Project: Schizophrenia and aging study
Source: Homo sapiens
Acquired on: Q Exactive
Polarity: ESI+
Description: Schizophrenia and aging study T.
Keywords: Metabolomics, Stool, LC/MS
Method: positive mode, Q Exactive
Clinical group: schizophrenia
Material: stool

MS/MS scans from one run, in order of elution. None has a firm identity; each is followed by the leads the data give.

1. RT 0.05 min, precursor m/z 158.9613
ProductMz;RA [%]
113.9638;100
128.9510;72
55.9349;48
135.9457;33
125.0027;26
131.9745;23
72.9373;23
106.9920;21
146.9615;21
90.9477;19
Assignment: Likely inorganic or metal-containing ion.

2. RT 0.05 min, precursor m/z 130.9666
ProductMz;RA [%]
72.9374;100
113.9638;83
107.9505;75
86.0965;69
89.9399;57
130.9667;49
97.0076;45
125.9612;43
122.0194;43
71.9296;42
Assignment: Probably not a sample metabolite as such: iron adduct ion, FeC2H5NO2+.

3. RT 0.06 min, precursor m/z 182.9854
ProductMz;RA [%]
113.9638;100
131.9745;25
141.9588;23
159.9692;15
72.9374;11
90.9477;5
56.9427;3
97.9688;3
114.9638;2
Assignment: Likely inorganic or metal-containing ion.

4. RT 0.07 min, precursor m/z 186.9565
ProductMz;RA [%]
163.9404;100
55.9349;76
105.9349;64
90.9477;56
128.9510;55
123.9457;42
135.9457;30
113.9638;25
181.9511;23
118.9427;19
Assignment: Likely inorganic or metal-containing ion.

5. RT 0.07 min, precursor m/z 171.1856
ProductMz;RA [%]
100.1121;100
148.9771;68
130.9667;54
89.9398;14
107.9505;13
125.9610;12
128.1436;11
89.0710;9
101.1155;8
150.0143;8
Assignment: Ion formula C10H23N2+; adduct and structure open. This scan alone may not settle the call. Some main peaks are unassigned, so the spectrum may be mixed.

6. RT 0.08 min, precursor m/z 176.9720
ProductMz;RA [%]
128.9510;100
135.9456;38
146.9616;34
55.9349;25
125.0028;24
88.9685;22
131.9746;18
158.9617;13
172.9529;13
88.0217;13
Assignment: Likely inorganic or metal-containing ion.

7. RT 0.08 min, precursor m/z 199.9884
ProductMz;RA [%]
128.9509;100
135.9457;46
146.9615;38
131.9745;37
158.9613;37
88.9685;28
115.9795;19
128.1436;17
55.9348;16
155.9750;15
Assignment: Likely inorganic or metal-containing ion.

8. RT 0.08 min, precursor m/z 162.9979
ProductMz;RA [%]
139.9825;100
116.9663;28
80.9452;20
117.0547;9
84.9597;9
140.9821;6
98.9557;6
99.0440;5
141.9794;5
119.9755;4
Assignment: Likely inorganic or metal-containing ion.

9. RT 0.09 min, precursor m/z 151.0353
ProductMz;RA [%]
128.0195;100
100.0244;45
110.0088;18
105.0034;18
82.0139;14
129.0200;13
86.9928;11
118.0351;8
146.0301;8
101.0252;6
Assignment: Probably not a sample metabolite as such: magnesium adduct ion, MgC5H7N2O2+.

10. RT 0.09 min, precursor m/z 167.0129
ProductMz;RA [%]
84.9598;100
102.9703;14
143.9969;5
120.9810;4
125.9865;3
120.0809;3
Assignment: Likely inorganic or metal-containing ion.

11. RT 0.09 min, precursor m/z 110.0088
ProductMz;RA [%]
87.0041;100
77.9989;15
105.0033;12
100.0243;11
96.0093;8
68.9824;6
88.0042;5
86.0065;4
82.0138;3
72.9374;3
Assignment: Probably not a sample metabolite as such: magnesium adduct ion, MgC3H4NO2+.

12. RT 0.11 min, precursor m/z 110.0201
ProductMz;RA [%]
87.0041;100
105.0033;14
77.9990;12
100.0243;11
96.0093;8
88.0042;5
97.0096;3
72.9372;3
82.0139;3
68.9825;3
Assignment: Probably not a sample metabolite as such: magnesium adduct ion, MgC2H4N3O+.

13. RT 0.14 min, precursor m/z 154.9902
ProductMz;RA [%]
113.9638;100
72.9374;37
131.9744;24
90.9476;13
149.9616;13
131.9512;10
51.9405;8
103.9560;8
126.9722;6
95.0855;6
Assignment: Likely inorganic or metal-containing ion.

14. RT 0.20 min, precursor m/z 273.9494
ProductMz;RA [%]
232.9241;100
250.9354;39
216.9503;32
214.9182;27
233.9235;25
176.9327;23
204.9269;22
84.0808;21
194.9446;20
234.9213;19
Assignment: Likely inorganic or metal-containing ion.

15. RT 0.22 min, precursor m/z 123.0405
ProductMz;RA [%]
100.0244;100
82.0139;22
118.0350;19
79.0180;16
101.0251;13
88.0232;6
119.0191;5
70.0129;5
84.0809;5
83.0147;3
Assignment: Probably not a sample metabolite as such: magnesium adduct ion, MgC4H7N2O+.

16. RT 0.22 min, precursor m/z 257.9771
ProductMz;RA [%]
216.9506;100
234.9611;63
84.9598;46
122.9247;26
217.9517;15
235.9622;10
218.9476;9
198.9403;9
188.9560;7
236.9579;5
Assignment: Likely inorganic or metal-containing ion.

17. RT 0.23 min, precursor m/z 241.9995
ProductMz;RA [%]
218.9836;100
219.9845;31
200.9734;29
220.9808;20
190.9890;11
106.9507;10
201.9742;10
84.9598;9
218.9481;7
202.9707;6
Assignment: Likely inorganic or metal-containing ion.

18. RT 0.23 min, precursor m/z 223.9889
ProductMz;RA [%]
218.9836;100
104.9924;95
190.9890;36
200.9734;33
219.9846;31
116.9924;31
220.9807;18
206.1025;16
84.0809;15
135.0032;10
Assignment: Likely inorganic or metal-containing ion. This scan alone may not settle the call.

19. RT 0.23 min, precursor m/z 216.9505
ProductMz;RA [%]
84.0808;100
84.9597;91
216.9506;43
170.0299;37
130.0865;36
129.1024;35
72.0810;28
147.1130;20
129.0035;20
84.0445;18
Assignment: Likely inorganic or metal-containing ion. This scan alone may not settle the call.

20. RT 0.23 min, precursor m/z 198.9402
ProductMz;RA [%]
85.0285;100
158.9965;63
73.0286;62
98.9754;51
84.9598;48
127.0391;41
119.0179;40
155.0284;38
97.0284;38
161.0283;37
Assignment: Unknown.

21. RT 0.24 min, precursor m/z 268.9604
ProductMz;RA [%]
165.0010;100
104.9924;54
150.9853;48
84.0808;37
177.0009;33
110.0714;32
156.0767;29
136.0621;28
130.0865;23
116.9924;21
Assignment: Tentative composition C9H6N2O2PS2+. This scan alone may not settle the call.

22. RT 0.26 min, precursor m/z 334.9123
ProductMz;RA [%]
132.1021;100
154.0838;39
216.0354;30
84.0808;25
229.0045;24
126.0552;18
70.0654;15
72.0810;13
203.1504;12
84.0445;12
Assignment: Likely inorganic or metal-containing ion. This scan alone may not settle the call.

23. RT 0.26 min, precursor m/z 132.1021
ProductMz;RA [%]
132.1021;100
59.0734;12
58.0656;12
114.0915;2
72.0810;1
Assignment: Ion C6H14NO2+, likely [M+H]+ of C6H13NO2; structure open.
Assigned peaks: 58.0656: C3H8N+ | 72.0810: C4H10N+ | 114.0915: C6H12NO+ | 132.1021: precursor

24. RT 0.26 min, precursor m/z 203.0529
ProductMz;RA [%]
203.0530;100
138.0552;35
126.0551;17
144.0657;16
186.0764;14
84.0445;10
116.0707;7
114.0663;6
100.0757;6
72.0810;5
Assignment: Small ions: 138.0552 C7H8NO2+, 126.0551 C6H8NO2+, 84.0445 C4H6NO+. Commonly read as 84.0445 (glutamate or glutamine fragment), though other structures fit.

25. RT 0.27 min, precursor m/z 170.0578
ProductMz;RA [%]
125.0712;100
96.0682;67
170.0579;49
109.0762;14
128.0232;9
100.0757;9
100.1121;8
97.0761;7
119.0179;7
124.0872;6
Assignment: Ion formula C6H13KNO2+; adduct and structure open. Another ion of the same compound would help confirm this. Some main peaks are unassigned, so the spectrum may be mixed.

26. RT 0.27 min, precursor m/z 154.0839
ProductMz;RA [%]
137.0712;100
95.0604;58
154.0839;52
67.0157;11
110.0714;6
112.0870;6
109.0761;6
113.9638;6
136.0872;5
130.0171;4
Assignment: Ion formula C6H13NNaO2+; adduct and structure open. Another ion of the same compound would help confirm this. Some main peaks are unassigned, so the spectrum may be mixed.

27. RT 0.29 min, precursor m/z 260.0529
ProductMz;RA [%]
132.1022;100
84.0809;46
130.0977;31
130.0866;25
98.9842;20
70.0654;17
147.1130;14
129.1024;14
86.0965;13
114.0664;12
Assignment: Ion C8H15KNO6+, likely [M+K]+ of C8H15NO6; structure open. Class: Organooxygen compounds. Another ion of the same compound would help confirm this.
Assigned peaks: 70.0654: C4H8N+ | 84.0809: C5H10N+ | 86.0965: C5H12N+ | 98.9842: C2H4KO2+ | 130.0866: C6H12NO2+ | 132.1022: C6H14NO2+

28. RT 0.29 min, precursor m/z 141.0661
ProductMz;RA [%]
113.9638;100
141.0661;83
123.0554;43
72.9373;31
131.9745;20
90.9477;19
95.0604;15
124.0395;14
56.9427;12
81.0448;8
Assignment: Tentative composition C6H9N2O2+. Some main peaks are unassigned, so the spectrum may be mixed.

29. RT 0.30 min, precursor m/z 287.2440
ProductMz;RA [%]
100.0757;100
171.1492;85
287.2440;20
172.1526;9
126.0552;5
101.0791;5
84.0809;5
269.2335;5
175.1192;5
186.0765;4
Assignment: [M+H]+ of C14H30N4O2, probably N1,N12-Diacetylspermine, CC(=O)NCCCNCCCCNCCCNC(C)=O. Class: Carboximidic acids and derivatives.
Chance of each structure for C14H30N4O2 [M+H]+: 73% N1,N12-Diacetylspermine, CC(=O)NCCCNCCCCNCCCNC(C)=O | 27% none of these
Assigned peaks: 84.0809: C5H10N+ | 100.0757: C5H10NO+ (piece *CCCNC(C)=O) | 126.0552: C6H8NO2+ | 171.1492: C9H19N2O+ (piece *CCCCNCCCNC(C)=O) | 175.1192: C6H15N4O2+ | 269.2335: C14H29N4O+ | 287.2440: precursor

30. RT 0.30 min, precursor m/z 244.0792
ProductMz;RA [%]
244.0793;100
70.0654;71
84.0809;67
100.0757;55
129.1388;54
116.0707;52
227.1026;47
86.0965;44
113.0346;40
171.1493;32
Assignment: Tentative composition C8H15NNaO6+.
Assigned peaks: 70.0654: C4H8N+ | 84.0809: C5H10N+ | 86.0965: C5H12N+ | 100.0757: C5H10NO+ | 116.0707: C5H10NO2+ | 244.0793: precursor

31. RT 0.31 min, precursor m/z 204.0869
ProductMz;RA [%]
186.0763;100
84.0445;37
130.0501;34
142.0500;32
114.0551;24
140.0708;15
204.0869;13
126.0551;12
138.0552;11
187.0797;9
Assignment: Ion C8H14NO5+, likely [M+H]+ of C8H13NO5; structure open. Class: Carboxylic acids and derivatives.
Assigned peaks: 84.0445: C4H6NO+ | 114.0551: C5H8NO2+ | 126.0551: C6H8NO2+ | 130.0501: C5H8NO3+ | 138.0552: C7H8NO2+ | 140.0708: C7H10NO2+ | 142.0500: C6H8NO3+ | 186.0763: C8H12NO4+ | 204.0869: precursor

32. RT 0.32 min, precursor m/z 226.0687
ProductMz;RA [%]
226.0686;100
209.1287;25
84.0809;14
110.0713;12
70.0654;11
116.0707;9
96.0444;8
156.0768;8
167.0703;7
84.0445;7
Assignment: Tentative composition C8H13NNaO5+.
Assigned peaks: 70.0654: C4H8N+ | 84.0445: C4H6NO+ | 84.0809: C5H10N+ | 96.0444: C5H6NO+ | 116.0707: C5H10NO2+ | 226.0686: precursor

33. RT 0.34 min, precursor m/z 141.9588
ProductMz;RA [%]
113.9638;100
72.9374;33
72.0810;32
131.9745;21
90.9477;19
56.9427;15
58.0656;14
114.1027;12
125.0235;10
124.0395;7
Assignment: Likely inorganic or metal-containing ion.

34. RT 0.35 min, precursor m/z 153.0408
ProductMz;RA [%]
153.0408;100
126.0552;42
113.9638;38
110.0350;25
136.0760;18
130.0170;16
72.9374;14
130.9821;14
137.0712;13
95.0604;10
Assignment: Ion C5H5N4O2+, likely [M+H]+ of C5H4N4O2; structure open.
